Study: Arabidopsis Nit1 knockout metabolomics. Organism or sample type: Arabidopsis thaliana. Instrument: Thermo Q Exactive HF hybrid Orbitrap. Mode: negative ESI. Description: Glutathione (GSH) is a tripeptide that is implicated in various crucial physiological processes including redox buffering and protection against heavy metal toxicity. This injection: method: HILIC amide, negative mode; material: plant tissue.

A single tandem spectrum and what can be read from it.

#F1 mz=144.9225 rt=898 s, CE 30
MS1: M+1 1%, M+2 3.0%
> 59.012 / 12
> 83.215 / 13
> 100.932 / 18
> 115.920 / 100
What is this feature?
Likely inorganic or metal-containing ion. A better scan would help confirm this. Confidence 0.78.
